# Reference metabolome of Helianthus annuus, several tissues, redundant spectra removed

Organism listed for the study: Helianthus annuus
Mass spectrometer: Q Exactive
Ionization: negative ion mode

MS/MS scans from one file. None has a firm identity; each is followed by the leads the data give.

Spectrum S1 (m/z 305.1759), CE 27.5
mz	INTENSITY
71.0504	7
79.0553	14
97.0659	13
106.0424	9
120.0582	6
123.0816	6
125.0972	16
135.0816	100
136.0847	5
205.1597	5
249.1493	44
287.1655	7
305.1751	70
Tentatively the lipid FA 18:5;O2 (C18H26O4, [M-H]-). Confidence 0.51.
Peaks:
- 71.0504 C4H7O-
- 79.0553 C6H7-
- 97.0659 C6H9O-
- 123.0816 C8H11O-
- 125.0972 C8H13O-
- 135.0816 C9H11O-
- 205.1597 C14H21O-
- 287.1655 C18H23O3- (H2O lost)
- 305.1751 precursor

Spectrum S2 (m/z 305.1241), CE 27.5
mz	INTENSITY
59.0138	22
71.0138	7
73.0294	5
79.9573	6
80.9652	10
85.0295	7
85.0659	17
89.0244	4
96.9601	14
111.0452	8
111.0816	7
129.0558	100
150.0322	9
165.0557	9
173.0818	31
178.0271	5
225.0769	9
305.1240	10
Likely formula C13H22O8 ([M-H]-, ion C13H21O8-). Confidence 0.72.
Peaks:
- 59.0138 C2H3O2-
- 71.0138 C3H3O2-
- 73.0294 C3H5O2-
- 85.0295 C4H5O2-
- 85.0659 C5H9O-
- 89.0244 C3H5O3-
- 111.0452 C6H7O2-
- 111.0816 C7H11O-
- 129.0558 C6H9O3-
- 165.0557 C9H9O3-
- 173.0818 C8H13O4-
- 225.0769 C11H13O5- (C2H8O3 lost)
- 305.1240 precursor

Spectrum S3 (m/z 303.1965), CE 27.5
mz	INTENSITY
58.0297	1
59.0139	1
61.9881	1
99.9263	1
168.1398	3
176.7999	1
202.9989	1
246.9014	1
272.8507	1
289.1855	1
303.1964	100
Tentative composition C19H27O3-.

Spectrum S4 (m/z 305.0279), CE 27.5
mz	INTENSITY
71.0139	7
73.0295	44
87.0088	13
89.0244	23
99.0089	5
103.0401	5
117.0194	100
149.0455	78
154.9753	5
Tentative composition C7H14O11P-. Confidence 0.68.
Peaks:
- 71.0139 C3H3O2-
- 73.0295 C3H5O2-
- 87.0088 C3H3O3-
- 89.0244 C3H5O3-
- 99.0089 C4H3O3-
- 103.0401 C4H7O3-
- 117.0194 C4H5O4-
- 149.0455 C5H9O5-
- 154.9753 C2H4O6P-

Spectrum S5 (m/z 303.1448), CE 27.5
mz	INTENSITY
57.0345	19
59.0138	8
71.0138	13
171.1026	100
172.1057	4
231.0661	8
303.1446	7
Tentative composition C14H23O7-. Confidence 0.58.
Peaks:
- 57.0345 C3H5O-
- 59.0138 C2H3O2-
- 71.0138 C3H3O2-
- 171.1026 C9H15O3-
- 303.1446 precursor

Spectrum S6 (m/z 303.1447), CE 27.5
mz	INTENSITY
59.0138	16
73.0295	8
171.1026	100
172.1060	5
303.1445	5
Tentative composition C14H23O7-. Confidence 0.58.
Peaks:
- 59.0138 C2H3O2-
- 73.0295 C3H5O2-
- 171.1026 C9H15O3-
- 303.1445 precursor

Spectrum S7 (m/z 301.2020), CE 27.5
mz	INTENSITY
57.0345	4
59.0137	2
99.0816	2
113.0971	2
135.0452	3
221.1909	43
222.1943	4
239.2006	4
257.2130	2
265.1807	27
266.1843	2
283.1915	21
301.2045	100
Tentatively xi-8-Hydroxyhexadecanedioic acid, O=C(O)CCCCCCCC(O)CCCCCCC(=O)O or a related isomer (C16H30O5, [M-H]-). Confidence 0.51.
Chance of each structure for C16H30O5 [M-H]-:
- xi-8-Hydroxyhexadecanedioic acid, O=C(O)CCCCCCCC(O)CCCCCCC(=O)O 0.34
- xi-7-Hydroxyhexadecanedioic acid, O=C(O)CCCCCCCCC(O)CCCCCC(=O)O 0.08
- 5-hydroxyhexadecanedioic acid, O=C(O)CCCCCCCCCCC(O)CCCC(=O)O 0.05
- not listed 0.53
Peaks:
- 57.0345 C3H5O-
- 59.0137 C2H3O2-
- 99.0816 C6H11O-
- 113.0971 C7H13O-
- 135.0452 C8H7O2-
- 221.1909 C15H25O- (CH4O4 lost)
- 257.2130 C15H29O3- (CO2 lost)
- 283.1915 C16H27O4- (H2O lost)
- 301.2045 precursor

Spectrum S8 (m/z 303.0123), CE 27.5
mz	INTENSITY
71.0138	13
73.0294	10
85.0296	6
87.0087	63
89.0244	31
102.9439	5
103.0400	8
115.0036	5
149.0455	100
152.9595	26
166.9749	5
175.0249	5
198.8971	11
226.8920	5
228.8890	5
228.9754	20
Formula candidates: C7H12O11P- (score 0.89, explains 73%). Top candidate: [M-H]- of C7H13O11P. Under C7H12O11P-: fragment formulas: 228.9754 C4H6O9P-, 175.0249 C6H7O6-, 166.9749 C3H4O6P-, 152.9595 C2H2O6P-, 149.0455 C5H9O5-, 115.0036 C4H3O4-, 103.0400 C4H7O3-, 89.0244 C3H5O3-, 87.0087 C3H3O3-, 85.0296 C4H5O2-, 73.0294 C3H5O2-, 71.0138 C3H3O2-. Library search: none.
